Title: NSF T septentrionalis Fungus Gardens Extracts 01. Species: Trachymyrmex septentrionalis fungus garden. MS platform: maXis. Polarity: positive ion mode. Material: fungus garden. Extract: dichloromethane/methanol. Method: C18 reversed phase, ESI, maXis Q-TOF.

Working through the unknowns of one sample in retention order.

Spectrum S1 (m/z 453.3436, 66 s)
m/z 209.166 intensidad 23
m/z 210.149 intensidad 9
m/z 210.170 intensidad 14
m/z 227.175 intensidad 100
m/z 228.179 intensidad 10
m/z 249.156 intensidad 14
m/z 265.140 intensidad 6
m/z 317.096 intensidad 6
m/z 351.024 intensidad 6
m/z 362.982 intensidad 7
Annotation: Best ion formula, uncertain: C24H45N4O4+. A better scan would help confirm this. Confidence 0.69.
Assigned peaks: 249.156 = C9H21N4O4+ | 227.175 = C12H23N2O2+ | 210.149 = C12H20NO2+

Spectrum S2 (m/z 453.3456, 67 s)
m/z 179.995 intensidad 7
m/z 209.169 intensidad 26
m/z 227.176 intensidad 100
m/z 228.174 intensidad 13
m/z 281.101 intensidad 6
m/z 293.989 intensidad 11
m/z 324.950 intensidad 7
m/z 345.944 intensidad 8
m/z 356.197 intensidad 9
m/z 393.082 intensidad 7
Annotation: Best ion formula, uncertain: C24H45N4O4+. A better scan would help confirm this.

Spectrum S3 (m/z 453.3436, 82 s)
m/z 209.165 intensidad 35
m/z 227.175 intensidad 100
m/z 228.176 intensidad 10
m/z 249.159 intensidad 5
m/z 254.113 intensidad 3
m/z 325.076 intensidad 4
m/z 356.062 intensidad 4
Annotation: Best ion formula, uncertain: C24H45N4O4+. Confidence 0.74.
Assigned peaks: 249.159 = C14H21N2O2+ | 227.175 = C12H23N2O2+ | 209.165 = C12H21N2O+

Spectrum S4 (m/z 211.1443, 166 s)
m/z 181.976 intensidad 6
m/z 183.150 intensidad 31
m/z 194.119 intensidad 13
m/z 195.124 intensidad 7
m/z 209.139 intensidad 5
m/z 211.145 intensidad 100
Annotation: Likely formula C11H18N2O2 ([M+H]+, ion C11H19N2O2+).

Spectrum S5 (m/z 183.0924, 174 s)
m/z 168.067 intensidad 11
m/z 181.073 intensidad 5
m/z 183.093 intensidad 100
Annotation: Likely formula C12H10N2 ([M+H]+, ion C12H11N2+). A better scan would help confirm this. Confidence 0.82.
Assigned peaks: 183.093 = C12H11N2+ (precursor) | 168.067 = C11H8N2+•
Ranked candidates for C12H10N2 [M+H]+: 2-[(E)-2-pyridin-2-ylethenyl]pyridine, C(=Cc1ccccn1)c1ccccn1, p=0.07 | Harman, Cc1nccc2c1[nH]c1ccccc12, p=0.05 | none of these, p=0.88

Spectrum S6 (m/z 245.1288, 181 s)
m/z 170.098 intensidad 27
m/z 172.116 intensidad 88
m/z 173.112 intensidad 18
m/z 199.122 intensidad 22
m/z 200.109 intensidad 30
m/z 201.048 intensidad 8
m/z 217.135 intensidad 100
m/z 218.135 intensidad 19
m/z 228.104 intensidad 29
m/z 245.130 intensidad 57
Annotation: Precursor loses CO to 217.135, CH3NO to 200.109. No confident formula. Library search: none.

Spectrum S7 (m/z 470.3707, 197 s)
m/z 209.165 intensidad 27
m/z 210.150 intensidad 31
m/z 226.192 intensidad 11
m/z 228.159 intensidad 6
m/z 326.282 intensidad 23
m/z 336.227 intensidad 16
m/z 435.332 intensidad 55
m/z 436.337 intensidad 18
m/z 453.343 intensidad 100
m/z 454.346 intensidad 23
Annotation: Likely formula C24H44N4O4 ([M+NH4]+, ion C24H48N5O4+). Likely class: Lactams. Confidence 0.90.
Assigned peaks: 453.343 = C24H45N4O4+ (loss of NH3) | 435.332 = C24H43N4O3+ (loss of H2O + NH3) | 228.159 = C12H22NO3+ | 226.192 = C12H24N3O+ | 210.150 = C12H20NO2+ | 209.165 = C12H21N2O+
Ranked candidates for C24H44N4O4 [M+NH4]+: O=C1CCCCC(=O)NCCCCCCNC(=O)CCCCC(=O)NCCCCCCN1, p=0.45 | O=C1CCCCCNC(=O)CCCCCNC(=O)CCCCCNC(=O)CCCCCN1, p=0.05 | none of these, p=0.50

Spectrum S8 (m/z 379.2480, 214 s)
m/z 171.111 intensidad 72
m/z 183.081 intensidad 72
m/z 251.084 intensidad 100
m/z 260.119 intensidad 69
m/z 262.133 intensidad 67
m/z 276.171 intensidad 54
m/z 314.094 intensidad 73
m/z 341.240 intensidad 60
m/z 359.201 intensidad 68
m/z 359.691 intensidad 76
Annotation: Best ion formula, uncertain: C22H35O5+. Much of the strong signal is not assigned to this ion.

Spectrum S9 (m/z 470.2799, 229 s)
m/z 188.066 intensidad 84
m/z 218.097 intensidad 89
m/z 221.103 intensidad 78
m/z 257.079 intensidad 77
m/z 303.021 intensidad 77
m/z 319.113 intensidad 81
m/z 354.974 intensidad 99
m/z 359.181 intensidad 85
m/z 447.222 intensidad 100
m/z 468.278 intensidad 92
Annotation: Best ion formula, uncertain: C30H36N3O2+. A better scan would help confirm this.

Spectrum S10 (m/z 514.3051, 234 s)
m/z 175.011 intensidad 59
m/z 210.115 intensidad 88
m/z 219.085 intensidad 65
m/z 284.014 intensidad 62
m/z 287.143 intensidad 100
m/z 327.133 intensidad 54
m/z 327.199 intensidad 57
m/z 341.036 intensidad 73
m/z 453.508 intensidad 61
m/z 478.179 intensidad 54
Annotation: Best ion formula, uncertain: C32H40N3O3+. A better scan would help confirm this.

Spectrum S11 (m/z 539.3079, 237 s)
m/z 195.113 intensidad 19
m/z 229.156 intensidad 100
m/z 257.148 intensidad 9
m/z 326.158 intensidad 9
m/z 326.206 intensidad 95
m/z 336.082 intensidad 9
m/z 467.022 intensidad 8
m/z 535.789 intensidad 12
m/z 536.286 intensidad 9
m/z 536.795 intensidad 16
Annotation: Ion formula C26H43N4O8+; adduct and structure open. A better scan would help confirm this.

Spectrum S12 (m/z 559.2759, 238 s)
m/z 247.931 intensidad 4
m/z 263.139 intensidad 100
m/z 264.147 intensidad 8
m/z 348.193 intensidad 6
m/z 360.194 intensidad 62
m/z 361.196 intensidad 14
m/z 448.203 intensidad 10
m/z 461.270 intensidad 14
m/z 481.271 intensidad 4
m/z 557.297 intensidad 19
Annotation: Likely formula C28H38N4O8 ([M+H]+, ion C28H39N4O8+). A better scan would help confirm this. Confidence 0.87.
Assigned peaks: 263.139 = C14H19N2O3+
Ranked candidates for C28H38N4O8 [M+H]+: CC(C)C(NC(=O)CCC(=O)O)C(=O)N1CCCC1C(=O)N1CCCC1C(=O)NC(Cc1ccccc1)C(=O)O (in silico), p=0.11 | none of these, p=0.89

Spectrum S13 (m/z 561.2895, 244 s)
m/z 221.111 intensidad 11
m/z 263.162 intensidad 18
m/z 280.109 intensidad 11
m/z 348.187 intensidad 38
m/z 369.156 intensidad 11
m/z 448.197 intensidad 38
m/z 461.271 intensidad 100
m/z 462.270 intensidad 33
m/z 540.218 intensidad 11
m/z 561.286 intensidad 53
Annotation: Likely formula C26H42N4O8 ([M+Na]+, ion C26H42N4NaO8+). Likely class: Polypeptides. This ion alone may not settle the call. Confidence 0.87.
Assigned peaks: 561.286 = C26H42N4NaO8+ (precursor) | 448.197 = C23H30NO8+ | 369.156 = C18H25O8+ | 263.162 = C14H24NaO3+

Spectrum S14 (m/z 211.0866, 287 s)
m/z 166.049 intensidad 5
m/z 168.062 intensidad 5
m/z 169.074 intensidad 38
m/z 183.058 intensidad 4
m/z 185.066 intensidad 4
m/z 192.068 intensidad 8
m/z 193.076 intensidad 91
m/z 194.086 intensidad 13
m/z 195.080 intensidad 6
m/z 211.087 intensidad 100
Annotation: [M+H]+ of C13H10N2O, probably 1-acetyl beta carboline, CC(=O)c1nccc2c1[nH]c1ccccc12. Confidence 0.72.
Assigned peaks: 211.087 = C13H11N2O+ (precursor) | 193.076 = C13H9N2+ (loss of H2O)
Ranked candidates for C13H10N2O [M+H]+: 1-acetyl beta carboline, CC(=O)c1nccc2c1[nH]c1ccccc12, p=0.72 | 1-(9H-pyrido[3,4-b]indol-4-yl)ethanone, CC(=O)c1cncc2[nH]c3ccccc3c12, p=0.05 | none of these, p=0.23

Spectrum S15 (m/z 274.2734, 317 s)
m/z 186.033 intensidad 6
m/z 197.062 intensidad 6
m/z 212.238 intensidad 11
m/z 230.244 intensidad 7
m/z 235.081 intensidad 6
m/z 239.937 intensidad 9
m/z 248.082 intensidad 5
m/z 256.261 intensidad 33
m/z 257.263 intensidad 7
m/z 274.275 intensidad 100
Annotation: Best ion formula, uncertain: C16H36NO2+.

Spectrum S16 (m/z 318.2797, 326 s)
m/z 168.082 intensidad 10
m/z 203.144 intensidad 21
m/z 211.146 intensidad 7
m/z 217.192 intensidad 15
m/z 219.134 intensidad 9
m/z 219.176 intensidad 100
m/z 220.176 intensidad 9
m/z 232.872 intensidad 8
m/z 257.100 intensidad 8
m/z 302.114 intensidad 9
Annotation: Best ion formula, uncertain: C21H36NO+. A better scan would help confirm this.

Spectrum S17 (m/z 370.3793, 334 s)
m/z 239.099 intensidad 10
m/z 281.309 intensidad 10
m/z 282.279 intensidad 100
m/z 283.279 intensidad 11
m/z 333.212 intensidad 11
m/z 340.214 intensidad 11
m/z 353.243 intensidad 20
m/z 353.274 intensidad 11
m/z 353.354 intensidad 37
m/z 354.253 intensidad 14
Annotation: Best ion formula, uncertain: C22H48N3O+.

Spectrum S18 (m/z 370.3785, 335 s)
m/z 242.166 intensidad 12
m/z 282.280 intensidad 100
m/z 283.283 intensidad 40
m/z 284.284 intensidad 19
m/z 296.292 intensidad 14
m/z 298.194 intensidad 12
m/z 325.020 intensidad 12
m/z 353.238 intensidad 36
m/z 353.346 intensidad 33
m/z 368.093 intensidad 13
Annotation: Best ion formula, uncertain: C22H48N3O+. Much of the strong signal is not assigned to this ion.

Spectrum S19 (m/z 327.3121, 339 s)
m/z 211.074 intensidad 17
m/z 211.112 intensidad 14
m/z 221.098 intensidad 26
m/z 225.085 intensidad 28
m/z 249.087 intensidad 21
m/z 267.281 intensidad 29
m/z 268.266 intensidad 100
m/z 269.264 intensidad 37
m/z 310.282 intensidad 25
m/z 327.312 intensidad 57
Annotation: Ion formula C18H39N4O+; adduct and structure open. A better scan would help confirm this. Much of the strong signal is not assigned to this ion.

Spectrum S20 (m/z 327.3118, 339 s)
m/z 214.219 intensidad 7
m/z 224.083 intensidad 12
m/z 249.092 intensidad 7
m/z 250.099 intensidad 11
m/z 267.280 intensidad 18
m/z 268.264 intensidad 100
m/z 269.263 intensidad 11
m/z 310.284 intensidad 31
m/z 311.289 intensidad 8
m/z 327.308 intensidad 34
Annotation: Formula candidates: C18H39N4O+, score 0.63. Top candidate: [M+H]+ of C18H38N4O. Assuming C18H39N4O+: assigned ions: 310.284 C18H36N3O+, 268.264 C17H34NO+, 267.280 C17H35N2+. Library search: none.

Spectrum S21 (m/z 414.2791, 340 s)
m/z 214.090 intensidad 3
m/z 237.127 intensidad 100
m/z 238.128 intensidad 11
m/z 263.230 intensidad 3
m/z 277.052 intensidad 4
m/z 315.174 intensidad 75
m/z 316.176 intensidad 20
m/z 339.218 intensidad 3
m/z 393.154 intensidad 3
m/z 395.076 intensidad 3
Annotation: Formula candidates: C29H36NO+, score 0.11. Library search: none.

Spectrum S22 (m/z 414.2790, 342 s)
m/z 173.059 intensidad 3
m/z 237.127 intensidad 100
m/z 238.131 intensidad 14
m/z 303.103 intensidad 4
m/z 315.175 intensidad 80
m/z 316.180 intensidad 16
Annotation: Formula candidates: C29H36NO+, score 0.70. Top candidate: [M+H]+ of C29H35NO. Assuming C29H36NO+: peaks explained: 315.175 C23H23O+, 237.127 C17H17O+. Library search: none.

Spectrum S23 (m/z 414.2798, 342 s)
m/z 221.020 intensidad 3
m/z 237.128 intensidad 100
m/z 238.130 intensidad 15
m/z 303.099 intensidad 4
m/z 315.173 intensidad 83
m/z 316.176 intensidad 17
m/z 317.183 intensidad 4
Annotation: Formula candidates: C29H36NO+, score 0.21. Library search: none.

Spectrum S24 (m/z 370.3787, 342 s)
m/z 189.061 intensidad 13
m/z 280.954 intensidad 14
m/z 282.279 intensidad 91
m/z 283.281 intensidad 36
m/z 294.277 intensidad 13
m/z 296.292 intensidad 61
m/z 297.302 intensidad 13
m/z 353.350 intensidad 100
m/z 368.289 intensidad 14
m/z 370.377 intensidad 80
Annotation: Best ion formula, uncertain: C22H48N3O+. A better scan would help confirm this.

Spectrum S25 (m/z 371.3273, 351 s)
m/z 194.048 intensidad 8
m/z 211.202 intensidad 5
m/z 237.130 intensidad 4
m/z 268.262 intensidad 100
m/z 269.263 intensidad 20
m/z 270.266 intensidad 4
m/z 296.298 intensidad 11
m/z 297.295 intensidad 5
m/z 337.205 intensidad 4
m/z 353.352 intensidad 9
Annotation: Best ion formula, uncertain: C21H43N2O3+. A better scan would help confirm this. Confidence 0.86.
Assigned peaks: 268.262 = C17H34NO+

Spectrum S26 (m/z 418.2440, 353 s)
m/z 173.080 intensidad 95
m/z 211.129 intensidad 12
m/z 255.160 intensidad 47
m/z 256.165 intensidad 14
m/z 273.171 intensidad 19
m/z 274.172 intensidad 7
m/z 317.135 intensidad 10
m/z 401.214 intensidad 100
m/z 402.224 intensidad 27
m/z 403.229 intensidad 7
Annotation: Best ion formula, uncertain: C20H36NO8+. A better scan would help confirm this. Confidence 0.71.
Assigned peaks: 402.224 = C20H34O8+• | 273.171 = C17H23NO2+• | 255.160 = C14H23O4+ | 173.080 = C8H13O4+

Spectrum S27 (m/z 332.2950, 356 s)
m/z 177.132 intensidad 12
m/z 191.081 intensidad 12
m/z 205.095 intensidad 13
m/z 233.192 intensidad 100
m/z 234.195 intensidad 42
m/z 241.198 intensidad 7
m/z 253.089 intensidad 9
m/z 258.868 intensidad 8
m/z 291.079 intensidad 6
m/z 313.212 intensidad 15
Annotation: Best ion formula, uncertain: C22H38NO+. A better scan would help confirm this.

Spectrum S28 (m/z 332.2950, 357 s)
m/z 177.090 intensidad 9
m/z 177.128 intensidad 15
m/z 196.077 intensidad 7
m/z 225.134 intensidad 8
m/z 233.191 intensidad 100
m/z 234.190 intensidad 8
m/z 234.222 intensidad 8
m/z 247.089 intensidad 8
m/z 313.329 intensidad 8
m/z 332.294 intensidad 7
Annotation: Best ion formula, uncertain: C22H38NO+. A better scan would help confirm this.

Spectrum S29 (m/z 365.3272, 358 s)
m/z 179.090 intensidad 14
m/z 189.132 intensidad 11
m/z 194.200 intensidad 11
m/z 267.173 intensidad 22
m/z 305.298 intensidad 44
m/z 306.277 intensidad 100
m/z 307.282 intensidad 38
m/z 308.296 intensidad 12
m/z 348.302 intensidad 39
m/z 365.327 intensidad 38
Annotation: Likely formula C21H40N4O ([M+H]+, ion C21H41N4O+). A better scan would help confirm this. Confidence 0.79.
Assigned peaks: 365.327 = C21H41N4O+ (precursor) | 348.302 = C21H38N3O+ (loss of NH3) | 308.296 = C20H38NO+ (loss of CH3N3) | 306.277 = C18H34N4+•

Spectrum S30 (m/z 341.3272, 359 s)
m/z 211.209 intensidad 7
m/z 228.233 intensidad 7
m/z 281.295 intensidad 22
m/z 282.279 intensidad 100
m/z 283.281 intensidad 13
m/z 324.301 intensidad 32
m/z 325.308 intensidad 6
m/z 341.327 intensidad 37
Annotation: Likely formula C19H40N4O ([M+H]+, ion C19H41N4O+). Likely class: Carboximidic acids and derivatives. Confidence 0.95.
Assigned peaks: 341.327 = C19H41N4O+ (precursor) | 324.301 = C19H38N3O+ (loss of NH3) | 282.279 = C18H36NO+ (loss of CH5N3) | 281.295 = C18H37N2+ (loss of CH4N2O) | 228.233 = C14H30NO+
Ranked candidates for C19H40N4O [M+H]+: N-[4-(diaminomethylideneamino)butyl]tetradecanamide, CCCCCCCCCCCCCC(=O)NCCCCN=C(N)N, p=0.30 | none of these, p=0.70
